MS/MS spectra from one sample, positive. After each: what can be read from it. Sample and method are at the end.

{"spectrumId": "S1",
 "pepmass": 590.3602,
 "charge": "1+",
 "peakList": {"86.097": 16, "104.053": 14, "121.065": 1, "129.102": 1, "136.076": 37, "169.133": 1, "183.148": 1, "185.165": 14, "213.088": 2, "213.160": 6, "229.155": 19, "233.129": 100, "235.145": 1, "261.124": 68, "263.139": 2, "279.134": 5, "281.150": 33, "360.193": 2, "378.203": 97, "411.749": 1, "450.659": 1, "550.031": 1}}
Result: Tentative formulas, best first: C35H48N3O5+, score 0.32. Small ions: 136.076 C8H10NO+, 86.097 C5H12N+. Commonly read as 136.076 (tyrosine immonium), 86.097 (leucine or isoleucine immonium), though other structures fit. RT 2.6 min.

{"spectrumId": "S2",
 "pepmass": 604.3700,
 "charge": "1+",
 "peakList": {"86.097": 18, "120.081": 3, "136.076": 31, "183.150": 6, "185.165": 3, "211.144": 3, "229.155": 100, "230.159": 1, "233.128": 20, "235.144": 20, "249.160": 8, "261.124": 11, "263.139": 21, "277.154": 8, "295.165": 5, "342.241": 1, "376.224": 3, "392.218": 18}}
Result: Ion C31H50N5O7+, likely [M+H]+ of C31H49N5O7; structure open. Estimated probability 0.80. RT 2.9 min.
Peak assignments: 392.218 C20H30N3O5+; 295.165 C15H23N2O4+; 277.154 C15H21N2O3+; 263.139 C14H19N2O3+; 261.124 C14H17N2O3+; 249.160 C14H21N2O2+; 235.144 C13H19N2O2+; 233.128 C13H17N2O2+; 229.155 C11H21N2O3+; 183.150 C10H19N2O+; 136.076 C8H10NO+; 86.097 C5H12N+

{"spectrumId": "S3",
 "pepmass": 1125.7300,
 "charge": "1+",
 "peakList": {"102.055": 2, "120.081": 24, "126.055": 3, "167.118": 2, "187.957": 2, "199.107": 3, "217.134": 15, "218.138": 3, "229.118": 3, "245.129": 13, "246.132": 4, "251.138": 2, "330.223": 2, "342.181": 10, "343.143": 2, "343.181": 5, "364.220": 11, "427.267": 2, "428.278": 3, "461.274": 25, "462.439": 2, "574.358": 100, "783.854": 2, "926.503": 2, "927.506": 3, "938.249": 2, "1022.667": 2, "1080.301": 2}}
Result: Ion formula C56H98N10NaO12+; adduct and structure open. Another ion of the same compound would help confirm this. Much of the strong signal is not assigned to this ion. RT 3.1 min.

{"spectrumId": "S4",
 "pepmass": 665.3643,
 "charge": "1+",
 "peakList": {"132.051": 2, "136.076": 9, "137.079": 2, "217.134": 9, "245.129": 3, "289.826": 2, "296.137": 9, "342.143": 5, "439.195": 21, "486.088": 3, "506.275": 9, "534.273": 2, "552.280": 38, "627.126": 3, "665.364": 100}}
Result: Ion C33H50N6NaO7+, likely [M+Na]+ of C33H50N6O7; structure open. This scan alone may not settle the call. Estimated probability 0.90. RT 3.2 min.
Peak assignments: 665.364 precursor; 296.137 C15H19N3NaO2+; 245.129 C14H17N2O2+; 217.134 C13H17N2O+; 136.076 C8H10NO+

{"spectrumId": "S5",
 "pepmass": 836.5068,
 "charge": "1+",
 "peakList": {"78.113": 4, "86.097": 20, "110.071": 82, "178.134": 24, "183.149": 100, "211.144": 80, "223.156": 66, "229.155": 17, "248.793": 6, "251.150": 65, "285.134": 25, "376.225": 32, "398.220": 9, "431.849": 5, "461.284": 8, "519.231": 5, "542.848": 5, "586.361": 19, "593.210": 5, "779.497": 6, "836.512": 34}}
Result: Small ions: 110.071 C5H8N3+, 86.097 C5H12N+. Commonly read as 110.071 (histidine immonium), 86.097 (leucine or isoleucine immonium), though other structures fit. RT 3.3 min.

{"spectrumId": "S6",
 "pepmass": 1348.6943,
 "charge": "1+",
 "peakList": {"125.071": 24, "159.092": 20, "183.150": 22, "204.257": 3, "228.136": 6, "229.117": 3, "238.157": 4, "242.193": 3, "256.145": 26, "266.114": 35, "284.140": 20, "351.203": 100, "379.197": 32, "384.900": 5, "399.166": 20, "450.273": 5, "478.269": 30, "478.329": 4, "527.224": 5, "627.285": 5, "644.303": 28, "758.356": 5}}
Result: Best ion formula, uncertain: C63H94N15O18+. Estimated probability 0.61. RT 3.4 min.
Peak assignments: 284.140 C16H18N3O2+; 266.114 C12H16N3O4+; 256.145 C15H18N3O+; 183.150 C10H19N2O+; 159.092 C10H11N2+; 125.071 C6H9N2O+

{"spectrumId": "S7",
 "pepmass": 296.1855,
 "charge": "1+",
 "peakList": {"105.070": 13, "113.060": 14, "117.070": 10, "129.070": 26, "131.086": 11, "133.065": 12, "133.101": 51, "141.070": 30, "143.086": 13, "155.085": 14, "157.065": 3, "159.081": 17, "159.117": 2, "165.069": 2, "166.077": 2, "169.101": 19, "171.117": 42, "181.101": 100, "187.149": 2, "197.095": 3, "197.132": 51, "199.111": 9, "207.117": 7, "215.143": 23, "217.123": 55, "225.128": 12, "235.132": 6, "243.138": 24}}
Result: Ion C16H26NO4+, likely [M+NH4]+ of C16H22O4; structure open. Estimated probability 0.81. RT 3.6 min.
Peak assignments: 243.138 C16H19O2+ (2 H2O + NH3 lost); 235.132 C14H19O3+ (C2H7NO lost); 225.128 C16H17O+ (H9NO3 lost); 217.123 C14H17O2+ (C2H9NO2 lost); 215.143 C15H19O+ (CH7NO3 lost); 207.117 C16H15+ (H11NO4 lost); 199.111 C14H15O+ (C2H11NO3 lost); 197.132 C15H17+ (CH9NO4 lost); 181.101 C14H13+; 171.117 C13H15+; 169.101 C13H13+; 159.081 C11H11O+; 155.085 C12H11+; 143.086 C11H11+; 141.070 C11H9+; 133.101 C10H13+; 133.065 C9H9O+; 131.086 C10H11+; 129.070 C10H9+; 117.070 C9H9+; 113.060 C6H9O2+; 105.070 C8H9+

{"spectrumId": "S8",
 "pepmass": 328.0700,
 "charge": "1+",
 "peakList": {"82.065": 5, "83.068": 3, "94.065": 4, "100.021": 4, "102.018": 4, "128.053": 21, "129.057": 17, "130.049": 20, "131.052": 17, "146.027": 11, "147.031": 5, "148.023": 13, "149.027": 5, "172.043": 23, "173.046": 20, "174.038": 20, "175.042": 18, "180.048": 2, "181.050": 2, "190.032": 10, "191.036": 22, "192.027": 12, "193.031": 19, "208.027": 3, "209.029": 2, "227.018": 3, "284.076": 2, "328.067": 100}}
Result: Small ions: 94.065 C6H8N+, 82.065 C5H8N+. RT 3.7 min.

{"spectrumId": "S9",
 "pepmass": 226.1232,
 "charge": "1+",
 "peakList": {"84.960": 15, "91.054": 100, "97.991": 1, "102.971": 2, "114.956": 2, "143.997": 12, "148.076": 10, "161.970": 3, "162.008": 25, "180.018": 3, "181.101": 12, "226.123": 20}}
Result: Ion C15H16NO+, likely [M+H]+ of C15H15NO; structure open. Estimated probability 0.82. RT 4.4 min.
Peak assignments: 226.123 precursor; 181.101 C14H13+ (CH3NO lost); 148.076 C9H10NO+ (C6H6 lost); 91.054 C7H7+
Candidates for C15H15NO [M+H]+, with the chance of each: N-Benzyl-2-phenylacetamide, O=C(Cc1ccccc1)NCc1ccccc1: 0.35; N,N-dibenzylformamide, O=CN(Cc1ccccc1)Cc1ccccc1: 0.04; not listed: 0.61

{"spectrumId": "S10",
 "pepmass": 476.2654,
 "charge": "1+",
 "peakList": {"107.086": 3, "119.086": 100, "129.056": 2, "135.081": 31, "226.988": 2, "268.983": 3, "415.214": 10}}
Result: Tentative formulas, best first: C26H38NO7+, score 0.75. If C26H38NO7+: fragment formulas: 415.214 C24H31O6+, 135.081 C9H11O+, 119.086 C9H11+. RT 4.8 min.

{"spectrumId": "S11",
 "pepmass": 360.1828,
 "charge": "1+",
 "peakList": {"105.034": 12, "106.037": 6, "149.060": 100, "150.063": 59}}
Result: Best ion formula, uncertain: C20H26NO5+. Estimated probability 0.53. RT 5.0 min.
Peak assignments: 149.060 C9H9O2+; 105.034 C7H5O+

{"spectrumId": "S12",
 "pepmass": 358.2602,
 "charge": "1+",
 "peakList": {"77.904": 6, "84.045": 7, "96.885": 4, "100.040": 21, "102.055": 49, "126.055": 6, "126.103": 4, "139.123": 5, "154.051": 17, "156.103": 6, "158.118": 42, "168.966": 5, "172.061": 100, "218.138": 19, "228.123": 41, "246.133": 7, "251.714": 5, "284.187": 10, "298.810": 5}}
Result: Ion C19H36NO5+, likely [M+H]+ of C19H35NO5; structure open. Estimated probability 0.89. RT 5.3 min.
Peak assignments: 228.123 C11H18NO4+; 218.138 C10H20NO4+; 172.061 C7H10NO4+; 158.118 C8H16NO2+; 156.103 C8H14NO2+; 154.051 C7H8NO3+; 126.055 C6H8NO2+; 102.055 C4H8NO2+; 100.040 C4H6NO2+; 84.045 C4H6NO+

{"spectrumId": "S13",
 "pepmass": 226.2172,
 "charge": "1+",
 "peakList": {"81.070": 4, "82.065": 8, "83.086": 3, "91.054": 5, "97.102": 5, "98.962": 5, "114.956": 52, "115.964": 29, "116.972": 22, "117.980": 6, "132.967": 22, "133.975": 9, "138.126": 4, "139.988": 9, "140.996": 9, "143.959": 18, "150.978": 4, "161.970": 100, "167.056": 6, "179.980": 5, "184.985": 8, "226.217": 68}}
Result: Small ions: 82.065 C5H8N+. RT 5.6 min.

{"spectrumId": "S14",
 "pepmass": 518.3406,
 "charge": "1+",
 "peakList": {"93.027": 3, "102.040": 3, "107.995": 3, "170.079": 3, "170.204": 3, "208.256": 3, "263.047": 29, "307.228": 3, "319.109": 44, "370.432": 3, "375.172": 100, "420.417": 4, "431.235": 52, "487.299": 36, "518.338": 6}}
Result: Tentative formulas, best first: C30H49NO4P+, score 0.31. Mass differences fit CH5N to 487.299. RT 5.8 min.

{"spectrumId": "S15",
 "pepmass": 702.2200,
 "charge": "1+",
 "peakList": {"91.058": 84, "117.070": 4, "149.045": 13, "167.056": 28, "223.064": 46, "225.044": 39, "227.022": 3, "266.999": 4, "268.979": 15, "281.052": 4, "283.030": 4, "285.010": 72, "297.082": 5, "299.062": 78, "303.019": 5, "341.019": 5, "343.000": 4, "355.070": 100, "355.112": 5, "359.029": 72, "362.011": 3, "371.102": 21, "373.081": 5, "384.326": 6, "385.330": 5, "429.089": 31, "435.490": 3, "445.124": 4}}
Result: Likely siloxane background ion. Estimated probability 0.95. RT 6.0 min.

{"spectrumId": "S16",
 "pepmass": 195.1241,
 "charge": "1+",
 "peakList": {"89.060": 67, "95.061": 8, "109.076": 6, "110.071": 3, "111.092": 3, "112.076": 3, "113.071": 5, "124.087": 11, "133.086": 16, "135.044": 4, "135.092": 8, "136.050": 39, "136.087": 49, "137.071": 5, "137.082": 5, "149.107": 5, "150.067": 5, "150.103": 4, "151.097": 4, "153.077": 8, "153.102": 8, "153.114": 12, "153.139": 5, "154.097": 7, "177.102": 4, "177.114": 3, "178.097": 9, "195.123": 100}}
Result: Best ion formula, uncertain: C9H15N4O+. This spectrum alone may not be enough to confirm it. Estimated probability 0.77. RT 7.7 min.
Peak assignments: 195.123 precursor; 178.097 C9H12N3O+ (NH3 lost); 154.097 C7H12N3O+ (C2H3N lost); 153.114 C7H13N4+ (C2H2O lost); 153.102 C8H13N2O+ (CH2N2 lost); 153.077 C6H9N4O+ (C3H6 lost); 151.097 C7H11N4+ (C2H4O lost); 150.103 C8H12N3+ (CH3NO lost); 150.067 C7H8N3O+ (C2H7N lost); 137.082 C6H9N4+ (C3H6O lost); 137.071 C7H9N2O+ (C2H6N2 lost); 136.087 C7H10N3+ (C2H5NO lost); 136.050 C6H6N3O+ (C3H9N lost); 135.092 C8H11N2+ (CH4N2O lost); 124.087 C6H10N3+ (C3H5NO lost); 113.071 C5H9N2O+ (C4H6N2 lost); 111.092 C6H11N2+ (C3H4N2O lost); 109.076 C6H9N2+ (C3H6N2O lost); 95.061 C5H7N2+
Candidates for C9H14N4O [M+H]+, with the chance of each: N#CCCN(CCC#N)CCC(N)=O (in silico): 0.14; not listed: 0.86

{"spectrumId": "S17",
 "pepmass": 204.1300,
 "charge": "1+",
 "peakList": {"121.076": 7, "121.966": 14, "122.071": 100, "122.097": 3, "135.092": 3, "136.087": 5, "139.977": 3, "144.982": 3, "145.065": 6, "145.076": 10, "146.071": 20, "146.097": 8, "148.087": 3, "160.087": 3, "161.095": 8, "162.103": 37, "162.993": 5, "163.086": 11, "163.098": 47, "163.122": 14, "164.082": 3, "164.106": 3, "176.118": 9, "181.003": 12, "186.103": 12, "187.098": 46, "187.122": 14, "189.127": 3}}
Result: Unassigned. RT 7.7 min.

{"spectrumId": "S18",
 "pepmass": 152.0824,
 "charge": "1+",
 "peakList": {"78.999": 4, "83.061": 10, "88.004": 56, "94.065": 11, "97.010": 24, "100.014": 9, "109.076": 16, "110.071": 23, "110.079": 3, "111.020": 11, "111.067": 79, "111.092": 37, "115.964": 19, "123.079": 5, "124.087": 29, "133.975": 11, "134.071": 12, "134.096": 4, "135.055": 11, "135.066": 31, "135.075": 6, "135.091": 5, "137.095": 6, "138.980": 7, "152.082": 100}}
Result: Ion C7H10N3O+, likely [M+H]+ of C7H9N3O; structure open. RT 7.7 min.

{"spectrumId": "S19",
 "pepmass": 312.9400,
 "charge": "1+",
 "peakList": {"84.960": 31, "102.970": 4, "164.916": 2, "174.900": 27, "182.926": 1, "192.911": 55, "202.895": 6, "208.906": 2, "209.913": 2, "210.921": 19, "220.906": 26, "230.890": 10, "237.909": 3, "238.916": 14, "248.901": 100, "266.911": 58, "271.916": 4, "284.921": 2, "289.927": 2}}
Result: Likely inorganic or metal-containing ion. Estimated probability 0.80. RT 7.8 min.

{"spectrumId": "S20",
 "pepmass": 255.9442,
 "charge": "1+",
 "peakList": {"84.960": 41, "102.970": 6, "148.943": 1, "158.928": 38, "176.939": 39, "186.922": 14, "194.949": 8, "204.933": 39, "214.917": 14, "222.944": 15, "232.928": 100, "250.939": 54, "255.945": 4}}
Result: Likely inorganic or metal-containing ion. Estimated probability 0.80. RT 7.8 min.

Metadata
Listed for the study as a whole: Pseudomonas, Bacillus
Acquired on: Q Exactive
Genotype: wild type
Medium: LB agar
Time: 24 h
Study: Pseud Bac timecourse 2
Repository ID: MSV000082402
